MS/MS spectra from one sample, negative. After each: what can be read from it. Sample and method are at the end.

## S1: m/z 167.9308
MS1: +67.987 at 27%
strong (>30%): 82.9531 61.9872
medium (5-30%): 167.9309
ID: Likely inorganic or metal-containing ion. This scan alone may not settle the call. Estimated probability 0.78. tR 1301 s. Collision energy 30.

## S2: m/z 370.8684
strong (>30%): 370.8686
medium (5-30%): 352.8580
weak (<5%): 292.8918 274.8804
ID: Likely inorganic or metal-containing ion. This scan alone may not settle the call. Estimated probability 0.78. tR 1301 s. Collision energy 30.

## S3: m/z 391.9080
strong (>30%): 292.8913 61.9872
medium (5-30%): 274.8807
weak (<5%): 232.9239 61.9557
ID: Likely inorganic or metal-containing ion. Estimated probability 0.80. tR 1301 s. Collision energy 30.

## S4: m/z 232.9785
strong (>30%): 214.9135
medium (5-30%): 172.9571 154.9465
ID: Likely inorganic or metal-containing ion. Estimated probability 0.80. The spectrum may be mixed. tR 1302 s. Collision energy 30.

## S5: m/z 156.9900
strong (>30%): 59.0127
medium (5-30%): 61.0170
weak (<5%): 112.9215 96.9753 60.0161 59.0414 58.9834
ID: Precursor loses H3PO4 to 59.0127. No formula scored well. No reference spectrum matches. The spectrum may be mixed. tR 1302 s. Collision energy 30.

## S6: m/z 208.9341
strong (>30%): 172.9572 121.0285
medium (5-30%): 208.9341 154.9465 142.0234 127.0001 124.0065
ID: Likely metal adduct ion. Estimated probability 0.69. tR 1302 s. Collision energy 30.

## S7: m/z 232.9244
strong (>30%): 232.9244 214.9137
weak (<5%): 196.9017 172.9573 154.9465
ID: Likely inorganic or metal-containing ion. Estimated probability 0.80. tR 1303 s. Collision energy 30.

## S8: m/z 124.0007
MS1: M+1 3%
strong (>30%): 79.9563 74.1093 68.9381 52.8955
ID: Likely inorganic or metal-containing ion. Estimated probability 0.65. tR 1303 s. Collision energy 30.

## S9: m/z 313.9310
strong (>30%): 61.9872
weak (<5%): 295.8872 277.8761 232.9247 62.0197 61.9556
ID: Likely inorganic or metal-containing ion. Estimated probability 0.80. tR 1303 s. Collision energy 30.

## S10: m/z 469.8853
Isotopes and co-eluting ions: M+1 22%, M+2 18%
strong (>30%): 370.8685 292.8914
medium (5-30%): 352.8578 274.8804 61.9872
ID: Likely inorganic or metal-containing ion. Estimated probability 0.80. tR 1304 s. Collision energy 30.

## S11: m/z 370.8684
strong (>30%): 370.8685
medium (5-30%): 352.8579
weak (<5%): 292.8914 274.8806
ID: Likely inorganic or metal-containing ion. This scan alone may not settle the call. Estimated probability 0.78. tR 1305 s. Collision energy 30.

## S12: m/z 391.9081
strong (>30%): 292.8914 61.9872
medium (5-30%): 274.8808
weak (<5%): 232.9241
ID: Likely inorganic or metal-containing ion. Estimated probability 0.80. tR 1306 s. Collision energy 30.

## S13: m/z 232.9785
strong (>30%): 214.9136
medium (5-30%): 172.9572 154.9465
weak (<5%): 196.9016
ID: Likely inorganic or metal-containing ion. Estimated probability 0.80. The spectrum may be mixed. tR 1306 s. Collision energy 30.

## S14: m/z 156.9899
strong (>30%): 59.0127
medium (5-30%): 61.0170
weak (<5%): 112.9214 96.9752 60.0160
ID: Precursor loses H3PO4 to 59.0127. No formula scored well. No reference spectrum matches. The spectrum may be mixed. tR 1306 s. Collision energy 30.

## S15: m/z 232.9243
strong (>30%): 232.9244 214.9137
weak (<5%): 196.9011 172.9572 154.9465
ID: Likely inorganic or metal-containing ion. Estimated probability 0.80. tR 1306 s. Collision energy 30.

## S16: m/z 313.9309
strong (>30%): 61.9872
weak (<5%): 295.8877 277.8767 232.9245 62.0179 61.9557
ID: Likely inorganic or metal-containing ion. Estimated probability 0.80. tR 1307 s. Collision energy 30.

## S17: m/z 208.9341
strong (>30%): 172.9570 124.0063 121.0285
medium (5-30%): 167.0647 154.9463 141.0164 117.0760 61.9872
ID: Likely metal adduct ion. Estimated probability 0.69. tR 1307 s. Collision energy 30.

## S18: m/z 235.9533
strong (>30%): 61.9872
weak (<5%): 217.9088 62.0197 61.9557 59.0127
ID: Tentative formulas, best first: C7H4Cl2NO4- (score 0.08, explains 75%). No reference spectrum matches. tR 1308 s. Collision energy 30.

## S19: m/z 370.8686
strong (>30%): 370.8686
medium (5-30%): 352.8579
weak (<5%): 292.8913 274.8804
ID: Likely inorganic or metal-containing ion. This scan alone may not settle the call. Estimated probability 0.78. tR 1309 s. Collision energy 30.

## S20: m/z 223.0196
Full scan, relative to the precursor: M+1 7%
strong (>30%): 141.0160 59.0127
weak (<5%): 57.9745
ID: Reads as salt cluster ion (C6H9O6Na2-). This scan alone may not settle the call. Estimated probability 0.95. tR 1309 s. Collision energy 30.

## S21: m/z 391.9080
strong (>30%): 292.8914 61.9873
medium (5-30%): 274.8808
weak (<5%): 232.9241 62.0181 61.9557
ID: Likely inorganic or metal-containing ion. Estimated probability 0.80. tR 1310 s. Collision energy 30.

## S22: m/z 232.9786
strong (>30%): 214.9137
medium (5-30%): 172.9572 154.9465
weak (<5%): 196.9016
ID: Likely inorganic or metal-containing ion. Estimated probability 0.80. The spectrum may be mixed. tR 1310 s. Collision energy 30.

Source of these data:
Organism or sample type: Mus musculus
MS platform: Thermo Q Exactive HF-X Orbitrap
Genotype: hepatic Pptc7 knockout
Extract: acetonitrile/methanol/water 4/4/2
Treatment: fasting 18 h
Material: Liver
Method: HILIC negative mode
Sample: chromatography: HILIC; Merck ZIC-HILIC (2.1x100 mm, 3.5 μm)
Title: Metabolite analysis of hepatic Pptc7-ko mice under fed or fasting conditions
